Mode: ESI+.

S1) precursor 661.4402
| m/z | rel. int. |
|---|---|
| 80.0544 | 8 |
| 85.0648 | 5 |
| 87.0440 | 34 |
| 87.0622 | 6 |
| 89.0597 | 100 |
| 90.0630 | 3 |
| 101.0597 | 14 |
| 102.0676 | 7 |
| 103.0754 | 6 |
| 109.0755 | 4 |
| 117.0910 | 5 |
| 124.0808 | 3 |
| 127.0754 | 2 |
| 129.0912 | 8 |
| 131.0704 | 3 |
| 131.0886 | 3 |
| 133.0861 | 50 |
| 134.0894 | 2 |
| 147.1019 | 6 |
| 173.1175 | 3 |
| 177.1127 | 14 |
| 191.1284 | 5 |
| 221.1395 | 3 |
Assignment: Low-mass fragments fit 147.1019 C7H15O3+, 129.0912 C7H13O2+, 117.0910 C6H13O2+, 103.0754 C5H11O2+, 101.0597 C5H9O2+, 89.0597 C4H9O2+, 87.0440 C4H7O2+, 85.0648 C5H9O+. RT = 8.8 min

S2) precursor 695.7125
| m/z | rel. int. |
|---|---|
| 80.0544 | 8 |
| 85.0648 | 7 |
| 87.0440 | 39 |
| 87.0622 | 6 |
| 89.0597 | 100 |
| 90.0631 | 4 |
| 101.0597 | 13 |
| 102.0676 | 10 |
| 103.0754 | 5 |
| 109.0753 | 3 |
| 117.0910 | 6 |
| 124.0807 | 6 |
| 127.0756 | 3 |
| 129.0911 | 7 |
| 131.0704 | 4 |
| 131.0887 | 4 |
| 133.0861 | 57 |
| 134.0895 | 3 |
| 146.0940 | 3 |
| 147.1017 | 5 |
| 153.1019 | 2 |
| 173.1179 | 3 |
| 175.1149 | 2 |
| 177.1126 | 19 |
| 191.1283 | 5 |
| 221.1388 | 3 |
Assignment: Low-mass fragments fit 147.1017 C7H15O3+, 129.0911 C7H13O2+, 117.0910 C6H13O2+, 101.0597 C5H9O2+, 89.0597 C4H9O2+, 87.0440 C4H7O2+, 85.0648 C5H9O+. RT = 8.8 min

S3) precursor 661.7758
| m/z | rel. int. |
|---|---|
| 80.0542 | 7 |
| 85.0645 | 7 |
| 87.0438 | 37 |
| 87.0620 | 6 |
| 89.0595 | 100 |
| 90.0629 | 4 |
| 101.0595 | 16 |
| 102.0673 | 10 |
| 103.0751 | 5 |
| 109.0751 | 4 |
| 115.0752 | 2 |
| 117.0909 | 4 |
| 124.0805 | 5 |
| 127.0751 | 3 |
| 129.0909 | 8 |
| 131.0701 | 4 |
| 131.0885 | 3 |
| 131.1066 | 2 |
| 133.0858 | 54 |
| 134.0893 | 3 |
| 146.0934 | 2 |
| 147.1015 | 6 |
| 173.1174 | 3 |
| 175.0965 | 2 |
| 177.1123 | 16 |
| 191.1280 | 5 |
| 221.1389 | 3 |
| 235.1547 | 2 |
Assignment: Low-mass fragments fit 147.1015 C7H15O3+, 129.0909 C7H13O2+, 89.0595 C4H9O2+, 87.0438 C4H7O2+. RT = 8.8 min

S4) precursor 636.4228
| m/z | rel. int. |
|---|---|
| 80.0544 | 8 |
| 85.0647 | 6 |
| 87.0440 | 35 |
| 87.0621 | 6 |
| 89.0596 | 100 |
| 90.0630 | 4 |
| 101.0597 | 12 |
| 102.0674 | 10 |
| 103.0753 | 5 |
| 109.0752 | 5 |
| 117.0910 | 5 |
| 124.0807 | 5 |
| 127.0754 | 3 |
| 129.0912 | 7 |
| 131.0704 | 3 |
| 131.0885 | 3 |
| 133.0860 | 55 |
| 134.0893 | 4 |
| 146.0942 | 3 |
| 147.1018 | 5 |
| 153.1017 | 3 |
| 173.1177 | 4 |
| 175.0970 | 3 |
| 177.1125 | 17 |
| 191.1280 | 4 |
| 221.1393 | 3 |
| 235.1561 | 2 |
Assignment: Best ion formula, uncertain: C32H63NO9P+. The call may need more than this one scan. (p = 0.58). RT = 8.9 min.
Peak assignments: 85.0647 C5H9O+; 87.0440 C4H7O2+; 101.0597 C5H9O2+; 103.0753 C5H11O2+; 117.0910 C6H13O2+; 129.0912 C7H13O2+; 147.1018 C7H15O3+; 191.1280 C9H19O4+

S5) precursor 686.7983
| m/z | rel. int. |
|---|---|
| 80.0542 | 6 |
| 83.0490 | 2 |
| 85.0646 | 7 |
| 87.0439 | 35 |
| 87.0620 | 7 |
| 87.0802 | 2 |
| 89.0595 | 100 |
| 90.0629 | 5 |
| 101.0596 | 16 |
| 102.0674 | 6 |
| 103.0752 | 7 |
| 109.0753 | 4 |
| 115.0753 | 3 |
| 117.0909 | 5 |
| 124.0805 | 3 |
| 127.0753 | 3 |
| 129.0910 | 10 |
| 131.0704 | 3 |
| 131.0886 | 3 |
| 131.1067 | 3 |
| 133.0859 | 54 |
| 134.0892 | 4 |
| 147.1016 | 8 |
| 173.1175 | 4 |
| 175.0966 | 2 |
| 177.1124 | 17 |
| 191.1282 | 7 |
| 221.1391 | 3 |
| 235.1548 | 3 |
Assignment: Low-mass fragments fit 147.1016 C7H15O3+, 129.0910 C7H13O2+, 103.0752 C5H11O2+, 101.0596 C5H9O2+, 89.0595 C4H9O2+, 87.0439 C4H7O2+. RT = 8.9 min

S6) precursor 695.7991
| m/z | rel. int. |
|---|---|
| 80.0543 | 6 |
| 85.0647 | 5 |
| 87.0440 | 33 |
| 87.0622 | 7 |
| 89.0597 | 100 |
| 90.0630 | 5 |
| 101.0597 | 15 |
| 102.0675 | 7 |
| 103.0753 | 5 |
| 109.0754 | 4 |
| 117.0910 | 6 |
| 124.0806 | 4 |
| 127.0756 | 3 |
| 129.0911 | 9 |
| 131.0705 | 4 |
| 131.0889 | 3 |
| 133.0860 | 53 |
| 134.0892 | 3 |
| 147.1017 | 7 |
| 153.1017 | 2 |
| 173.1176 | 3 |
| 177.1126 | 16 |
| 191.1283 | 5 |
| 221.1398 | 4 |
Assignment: Low-mass fragments fit 147.1017 C7H15O3+, 129.0911 C7H13O2+, 117.0910 C6H13O2+, 103.0753 C5H11O2+, 101.0597 C5H9O2+, 89.0597 C4H9O2+, 87.0440 C4H7O2+, 85.0647 C5H9O+. RT = 8.9 min

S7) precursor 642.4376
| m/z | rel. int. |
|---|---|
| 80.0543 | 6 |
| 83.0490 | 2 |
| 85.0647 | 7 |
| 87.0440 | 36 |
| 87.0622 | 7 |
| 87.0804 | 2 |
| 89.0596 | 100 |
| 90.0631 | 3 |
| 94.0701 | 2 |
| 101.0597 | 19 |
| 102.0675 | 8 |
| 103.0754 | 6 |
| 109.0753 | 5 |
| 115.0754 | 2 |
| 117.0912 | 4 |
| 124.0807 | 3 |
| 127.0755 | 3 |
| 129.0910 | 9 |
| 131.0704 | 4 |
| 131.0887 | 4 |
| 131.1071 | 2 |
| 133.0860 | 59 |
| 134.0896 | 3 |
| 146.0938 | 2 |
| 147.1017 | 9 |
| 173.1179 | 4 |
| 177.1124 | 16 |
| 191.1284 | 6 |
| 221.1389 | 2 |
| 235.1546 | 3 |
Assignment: Low-mass fragments fit 147.1017 C7H15O3+, 129.0910 C7H13O2+, 103.0754 C5H11O2+, 101.0597 C5H9O2+, 89.0596 C4H9O2+, 87.0440 C4H7O2+, 85.0647 C5H9O+. RT = 9.0 min

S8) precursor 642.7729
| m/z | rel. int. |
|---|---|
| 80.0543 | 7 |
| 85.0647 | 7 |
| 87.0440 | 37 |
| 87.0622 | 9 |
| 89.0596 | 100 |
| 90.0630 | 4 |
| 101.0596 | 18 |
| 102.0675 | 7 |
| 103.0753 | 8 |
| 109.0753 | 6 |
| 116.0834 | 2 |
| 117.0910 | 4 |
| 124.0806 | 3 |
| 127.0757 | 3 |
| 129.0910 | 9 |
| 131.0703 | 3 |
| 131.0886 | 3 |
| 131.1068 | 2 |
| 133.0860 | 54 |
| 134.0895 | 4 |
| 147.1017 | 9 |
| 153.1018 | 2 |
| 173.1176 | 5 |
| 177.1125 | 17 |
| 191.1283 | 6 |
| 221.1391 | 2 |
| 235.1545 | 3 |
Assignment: Low-mass fragments fit 147.1017 C7H15O3+, 129.0910 C7H13O2+, 103.0753 C5H11O2+, 101.0596 C5H9O2+, 89.0596 C4H9O2+, 87.0440 C4H7O2+, 85.0647 C5H9O+. RT = 9.0 min

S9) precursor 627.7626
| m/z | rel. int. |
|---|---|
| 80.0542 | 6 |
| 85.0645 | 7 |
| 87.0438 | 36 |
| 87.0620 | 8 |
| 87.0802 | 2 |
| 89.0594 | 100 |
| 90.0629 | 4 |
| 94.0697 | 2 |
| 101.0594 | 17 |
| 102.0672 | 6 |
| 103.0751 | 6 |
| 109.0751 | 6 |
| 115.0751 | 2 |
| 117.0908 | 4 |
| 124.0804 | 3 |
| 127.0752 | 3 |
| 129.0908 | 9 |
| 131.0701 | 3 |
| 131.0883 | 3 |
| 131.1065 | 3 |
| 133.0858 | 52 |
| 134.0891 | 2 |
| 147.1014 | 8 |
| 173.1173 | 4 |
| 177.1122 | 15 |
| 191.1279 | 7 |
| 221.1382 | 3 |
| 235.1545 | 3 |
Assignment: Low-mass fragments fit 89.0594 C4H9O2+, 87.0438 C4H7O2+. RT = 9.0 min

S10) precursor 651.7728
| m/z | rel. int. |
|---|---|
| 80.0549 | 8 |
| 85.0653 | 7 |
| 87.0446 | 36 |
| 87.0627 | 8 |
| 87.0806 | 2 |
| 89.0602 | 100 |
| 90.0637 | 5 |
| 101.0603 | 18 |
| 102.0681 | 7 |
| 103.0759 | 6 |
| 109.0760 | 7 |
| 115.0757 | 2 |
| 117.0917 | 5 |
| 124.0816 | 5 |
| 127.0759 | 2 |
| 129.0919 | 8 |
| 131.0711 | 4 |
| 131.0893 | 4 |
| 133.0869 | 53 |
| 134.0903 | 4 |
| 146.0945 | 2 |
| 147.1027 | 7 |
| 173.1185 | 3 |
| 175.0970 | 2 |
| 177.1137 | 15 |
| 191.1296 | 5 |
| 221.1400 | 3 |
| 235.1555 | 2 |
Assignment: Low-mass fragments fit 109.0760 C6H9N2+, 103.0759 C5H11O2+, 101.0603 C5H9O2+, 89.0602 C4H9O2+, 87.0446 C4H7O2+, 85.0653 C5H9O+. RT = 9.0 min

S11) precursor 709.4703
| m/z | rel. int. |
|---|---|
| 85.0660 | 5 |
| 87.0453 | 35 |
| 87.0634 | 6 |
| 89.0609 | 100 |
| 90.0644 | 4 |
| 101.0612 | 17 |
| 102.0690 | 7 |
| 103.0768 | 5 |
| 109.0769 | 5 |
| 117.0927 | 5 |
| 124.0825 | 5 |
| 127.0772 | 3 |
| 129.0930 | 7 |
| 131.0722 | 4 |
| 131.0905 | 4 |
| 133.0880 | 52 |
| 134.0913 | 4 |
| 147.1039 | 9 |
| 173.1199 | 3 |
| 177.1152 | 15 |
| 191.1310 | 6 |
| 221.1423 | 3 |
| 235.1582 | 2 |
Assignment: Best ion formula, uncertain: C34H70NaO13+. This ion alone may not settle the call. RT = 9.0 min

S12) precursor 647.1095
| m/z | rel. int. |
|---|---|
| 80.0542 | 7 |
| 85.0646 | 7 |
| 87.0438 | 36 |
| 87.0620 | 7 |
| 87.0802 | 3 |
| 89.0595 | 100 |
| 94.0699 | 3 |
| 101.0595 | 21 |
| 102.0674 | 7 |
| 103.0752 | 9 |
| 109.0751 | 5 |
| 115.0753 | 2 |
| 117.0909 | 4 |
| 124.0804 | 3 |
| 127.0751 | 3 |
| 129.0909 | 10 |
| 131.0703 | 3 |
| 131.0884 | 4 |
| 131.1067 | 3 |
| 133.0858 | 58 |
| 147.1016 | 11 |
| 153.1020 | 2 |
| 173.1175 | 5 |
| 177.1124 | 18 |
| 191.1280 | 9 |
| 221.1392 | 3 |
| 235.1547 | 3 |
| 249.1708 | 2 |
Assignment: Candidate ion formulas, none certain: C25H27O20+, score 0.87. The first would be C25H26O20 as [M+H]+. If C25H27O20+: main product ions: 191.1280 C9H19O4+, 177.1124 C8H17O4+, 173.1175 C9H17O3+, 147.1016 C7H15O3+, 129.0909 C7H13O2+, 103.0752 C5H11O2+, 101.0595 C5H9O2+, 89.0595 C4H9O2+, 87.0438 C4H7O2+, 85.0646 C5H9O+. RT = 9.1 min

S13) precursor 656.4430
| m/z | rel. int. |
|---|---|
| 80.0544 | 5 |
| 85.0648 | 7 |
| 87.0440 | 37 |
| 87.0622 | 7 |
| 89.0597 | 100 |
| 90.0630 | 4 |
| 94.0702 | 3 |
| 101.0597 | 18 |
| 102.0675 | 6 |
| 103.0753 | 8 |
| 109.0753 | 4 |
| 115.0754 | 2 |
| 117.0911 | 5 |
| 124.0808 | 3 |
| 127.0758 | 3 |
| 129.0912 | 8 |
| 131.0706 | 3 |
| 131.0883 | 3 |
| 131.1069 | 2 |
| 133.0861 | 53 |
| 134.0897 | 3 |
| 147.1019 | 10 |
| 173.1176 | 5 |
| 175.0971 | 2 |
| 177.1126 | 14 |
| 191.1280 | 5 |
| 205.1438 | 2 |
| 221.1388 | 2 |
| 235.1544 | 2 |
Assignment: Low-mass fragments fit 147.1019 C7H15O3+, 129.0912 C7H13O2+, 103.0753 C5H11O2+, 101.0597 C5H9O2+, 89.0597 C4H9O2+, 87.0440 C4H7O2+, 85.0648 C5H9O+. RT = 9.1 min

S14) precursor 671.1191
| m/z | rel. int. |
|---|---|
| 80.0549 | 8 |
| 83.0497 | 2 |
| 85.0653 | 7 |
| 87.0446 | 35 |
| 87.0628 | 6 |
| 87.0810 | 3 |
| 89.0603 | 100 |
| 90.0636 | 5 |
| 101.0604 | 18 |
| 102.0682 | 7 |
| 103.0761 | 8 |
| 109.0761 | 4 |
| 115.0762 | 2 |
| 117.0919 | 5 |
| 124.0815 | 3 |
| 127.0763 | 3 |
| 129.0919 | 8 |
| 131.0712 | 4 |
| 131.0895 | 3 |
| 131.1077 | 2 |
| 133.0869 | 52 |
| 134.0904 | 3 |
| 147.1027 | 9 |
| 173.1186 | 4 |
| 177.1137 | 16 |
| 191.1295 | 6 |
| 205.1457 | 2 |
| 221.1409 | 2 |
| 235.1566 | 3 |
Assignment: Low-mass fragments fit 103.0761 C5H11O2+, 101.0604 C5H9O2+, 89.0603 C4H9O2+, 87.0446 C4H7O2+, 85.0653 C5H9O+. RT = 9.1 min

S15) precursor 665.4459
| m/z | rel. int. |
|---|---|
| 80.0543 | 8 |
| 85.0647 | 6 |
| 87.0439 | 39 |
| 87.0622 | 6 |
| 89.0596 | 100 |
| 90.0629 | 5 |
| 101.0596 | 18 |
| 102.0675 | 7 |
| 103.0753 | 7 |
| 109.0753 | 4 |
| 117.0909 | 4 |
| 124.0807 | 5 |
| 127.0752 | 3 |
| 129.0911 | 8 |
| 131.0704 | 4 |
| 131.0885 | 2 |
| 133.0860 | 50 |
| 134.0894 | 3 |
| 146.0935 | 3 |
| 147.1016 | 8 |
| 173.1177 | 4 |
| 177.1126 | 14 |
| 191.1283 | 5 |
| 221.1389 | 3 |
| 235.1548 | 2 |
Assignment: Ion C32H66NaO12+, likely [M+Na]+ of C32H66O12; structure open. This ion alone may not settle the call. (p = 0.74). RT = 9.1 min.
Peak assignments: 85.0647 C5H9O+; 87.0439 C4H7O2+; 89.0596 C4H9O2+; 101.0596 C5H9O2+; 103.0753 C5H11O2+; 117.0909 C6H13O2+; 129.0911 C7H13O2+; 147.1016 C7H15O3+; 177.1126 C8H17O4+; 191.1283 C9H19O4+

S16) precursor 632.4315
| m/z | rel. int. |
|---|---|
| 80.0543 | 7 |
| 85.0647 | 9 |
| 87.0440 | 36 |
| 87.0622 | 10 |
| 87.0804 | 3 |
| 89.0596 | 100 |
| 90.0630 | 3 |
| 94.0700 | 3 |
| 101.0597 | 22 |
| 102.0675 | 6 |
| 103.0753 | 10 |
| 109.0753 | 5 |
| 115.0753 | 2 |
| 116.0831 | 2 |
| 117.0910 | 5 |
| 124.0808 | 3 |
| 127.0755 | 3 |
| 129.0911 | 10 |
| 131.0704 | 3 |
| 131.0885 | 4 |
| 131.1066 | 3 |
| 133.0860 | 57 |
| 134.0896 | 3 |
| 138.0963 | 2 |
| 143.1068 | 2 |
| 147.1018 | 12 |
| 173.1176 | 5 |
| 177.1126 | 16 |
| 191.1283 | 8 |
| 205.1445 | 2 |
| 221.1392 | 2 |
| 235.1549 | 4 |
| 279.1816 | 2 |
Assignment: Low-mass fragments fit 147.1018 C7H15O3+, 129.0911 C7H13O2+, 117.0910 C6H13O2+, 109.0753 C6H9N2+, 103.0753 C5H11O2+, 101.0597 C5H9O2+, 89.0596 C4H9O2+, 87.0440 C4H7O2+, 85.0647 C5H9O+. Candidate ion formulas, none certain: C32H62N3O7S+, score 0.40; C33H63NO8P+, score 0.16. RT = 9.1 min

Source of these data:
Species: Escherichia coli
Mass spectrometer: Orbitrap ID-X
Study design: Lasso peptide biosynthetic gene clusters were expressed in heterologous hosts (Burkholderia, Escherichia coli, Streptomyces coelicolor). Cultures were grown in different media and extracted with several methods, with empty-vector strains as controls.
Method: Orbitrap ID-X LC-MS/MS
Extract: XAD resin
Project: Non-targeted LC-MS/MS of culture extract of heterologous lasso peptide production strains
